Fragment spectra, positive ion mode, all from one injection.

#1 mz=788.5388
86.0967 3
184.0720 25 C5H15NO4P+
502.3270 5 C26H49NO6P+
599.5018 11 C39H67O4+
603.5338 100 C39H71O4+
605.5089 5 C38H69O5+
647.5031 48
729.5042 6 C40H74O9P+ loss of C2H5NO
745.0068 2
Annotation?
Tentative composition C42H79NO10P+. A better scan would help confirm this. Eluted at 6.0 min.

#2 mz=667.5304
213.1643 1 C16H21+
293.2237 2
311.2358 10
339.2889 14 C21H39O3+
385.2765 4
439.2020 2
495.2625 5
498.2732 1
551.3348 3
555.3287 4
607.3880 7
611.4003 1
649.5157 4 C41H70NaO4+ loss of H2O
667.5236 100 C41H72NaO5+ (precursor)
Best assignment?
Tentative composition C41H72NaO5+. The call may need more than this one scan. Eluted at 7.6 min.

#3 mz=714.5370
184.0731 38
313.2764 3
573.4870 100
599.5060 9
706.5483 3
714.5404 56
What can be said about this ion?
Formula candidates: C40H78NO5P2+, score 0.09. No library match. Eluted at 6.1 min.

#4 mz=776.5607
184.0723 2
294.3149 3
307.2987 3
385.2732 89 C25H37O3+
392.2921 47
508.2811 4 C27H43NO6P+
635.5388 16 C43H71O3+
758.5473 3
776.5592 100 C45H79NO7P+ (precursor)
Best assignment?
A weak lead: PE O-40:7, C45H78NO7P, [M+H]+. Eluted at 7.2 min.

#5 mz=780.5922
184.0727 2 C5H15NO4P+
294.3143 1
389.3039 48 C25H41O3+
392.2914 20
512.3112 2
597.4866 1
639.5688 6 C43H75O3+
721.4778 3
762.5773 2
780.5867 100 C45H83NO7P+ (precursor)
Which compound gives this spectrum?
A weak lead: PE O-40:5, C45H82NO7P, [M+H]+. Eluted at 7.7 min.

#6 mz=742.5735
184.0725 8 C5H15NO4P+
313.2734 5 C19H37O3+
314.2766 6
315.2800 3
599.5029 10 C39H67O4+
600.5066 13 C35H71NO4P+
601.5101 100
Best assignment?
Tentative composition C42H81NO7P+. A better scan would help confirm this. Eluted at 6.4 min.

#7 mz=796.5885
184.0734 26 C5H15NO4P+
579.5339 2 C37H71O4+
580.5378 13
737.4515 1
779.5601 1 C45H80O8P+ loss of NH3
796.5843 100 C45H83NO8P+ (precursor)
Annotation?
Tentative composition C45H83NO8P+. Eluted at 6.4 min.

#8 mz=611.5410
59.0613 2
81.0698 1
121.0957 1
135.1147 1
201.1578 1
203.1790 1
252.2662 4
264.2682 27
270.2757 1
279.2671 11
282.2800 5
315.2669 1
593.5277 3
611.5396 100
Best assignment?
Precursor loses H2O to 593.5277. Low-mass fragments fit 81.0698 C6H9+, 59.0613 C2H7N2+. No confident formula. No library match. Eluted at 7.1 min.

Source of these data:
Organism or sample type: Homo sapiens
Preparation in this study: Serum lipid extraction.
Method: LC-QTOF positive mode
Material: serum
Clinical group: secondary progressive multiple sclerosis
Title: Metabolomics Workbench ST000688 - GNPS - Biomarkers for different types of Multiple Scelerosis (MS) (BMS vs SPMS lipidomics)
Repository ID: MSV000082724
